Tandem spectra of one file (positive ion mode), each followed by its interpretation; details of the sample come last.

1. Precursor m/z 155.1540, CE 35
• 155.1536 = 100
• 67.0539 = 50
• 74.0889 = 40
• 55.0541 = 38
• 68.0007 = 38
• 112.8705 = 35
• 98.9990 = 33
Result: Likely formula C9H18N2 ([M+H]+, ion C9H19N2+). RT = 2.8 min

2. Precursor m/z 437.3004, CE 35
• 437.3018 = 100 C24H41N2O5+ (precursor)
• 306.2057 = 38 C18H28NO3+
• 123.0548 = 26 C6H7N2O+
• 141.0653 = 20 C6H9N2O2+
• 419.2919 = 10
• 288.1952 = 10 C18H26NO2+
• 242.2531 = 5
• 312.2537 = 4
• 292.6989 = 4
• 77.8725 = 4
• 141.0047 = 4 C5H3NO4+•
• 146.8773 = 4
• 128.0567 = 4
• 75.9710 = 4
Result: Likely formula C24H40N2O5 ([M+H]+, ion C24H41N2O5+). A better scan would help confirm this. RT = 2.8 min

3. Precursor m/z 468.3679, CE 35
• 468.3673 = 100 C27H50NO5+ (precursor)
• 89.0592 = 14
• 158.1169 = 11 C8H16NO2+
• 133.0854 = 9
• 172.1327 = 9 C9H18NO2+
• 154.1221 = 8 C9H16NO+
• 312.2162 = 7 C17H30NO4+
• 450.3573 = 7 C27H48NO4+
• 283.1741 = 6
• 128.1429 = 6 C8H18N+
• 282.2428 = 5
• 326.2307 = 4 C18H32NO4+
• 140.1064 = 4 C8H14NO+
• 142.1583 = 3 C9H20N+
• 268.2256 = 3 C16H30NO2+
• 169.9570 = 3
• 154.9503 = 3
Result: Ion formula probably C27H50NO5+. The spectrum may be mixed. RT = 2.7 min

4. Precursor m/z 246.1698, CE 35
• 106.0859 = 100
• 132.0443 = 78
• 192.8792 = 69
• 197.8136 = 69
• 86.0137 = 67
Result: Ion formula probably C12H24NO4+. RT = 2.7 min

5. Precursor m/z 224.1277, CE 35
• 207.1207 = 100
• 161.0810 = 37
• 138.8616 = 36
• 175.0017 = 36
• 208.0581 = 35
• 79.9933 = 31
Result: Ion formula probably C12H18NO3+. Much of the strong signal is not assigned to this ion. RT = 2.8 min

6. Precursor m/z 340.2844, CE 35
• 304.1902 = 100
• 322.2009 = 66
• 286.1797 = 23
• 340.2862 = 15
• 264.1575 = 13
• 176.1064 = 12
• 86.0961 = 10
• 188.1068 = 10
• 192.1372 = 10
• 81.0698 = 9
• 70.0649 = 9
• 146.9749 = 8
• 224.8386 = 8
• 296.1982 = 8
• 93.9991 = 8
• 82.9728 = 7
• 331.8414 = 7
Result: Ion formula probably C20H38NO3+. A better scan would help confirm this. Much of the strong signal is not assigned to this ion. The spectrum may be mixed. RT = 2.8 min

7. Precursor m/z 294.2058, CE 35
• 294.2059 = 100 C17H28NO3+ (precursor)
• 276.1956 = 36 C17H26NO2+
• 276.1589 = 12
• 105.0697 = 9 C8H9+
• 234.1847 = 9 C15H24NO+
• 220.1323 = 8 C13H18NO2+
• 266.1933 = 5
• 289.8791 = 4
• 211.8838 = 4
• 81.9541 = 4
Result: Likely formula C17H27NO3 ([M+H]+, ion C17H28NO3+). RT = 2.7 min

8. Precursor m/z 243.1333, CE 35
• 59.0601 = 100 C2H7N2+
• 70.0649 = 48 C4H8N+
• 98.0597 = 47 C5H8NO+
• 91.0462 = 24
• 79.9158 = 24
• 97.1110 = 23
Result: Likely formula C11H18N2O4 ([M+H]+, ion C11H19N2O4+). Likely class: Carboxylic acids and derivatives. RT = 2.8 min.
Possible structures for C11H18N2O4 [M+H]+ (probability): CC(C)C(NC(=O)C1CCCN1C=O)C(=O)O (in silico), p=0.08 | CC(C)C(NC(=O)CN1CCCC1=O)C(=O)O, p=0.05 | something else, p=0.87

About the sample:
Organism or sample type: Homo sapiens
Instrument: Obitrap ID-X Tribrid
Run details: decomposition stage: Skeletonised; method: HILIC, positive ESI, metabolomics; clinical group: deceased body donor; time: 872 days post-mortem; material: tibial bone
Data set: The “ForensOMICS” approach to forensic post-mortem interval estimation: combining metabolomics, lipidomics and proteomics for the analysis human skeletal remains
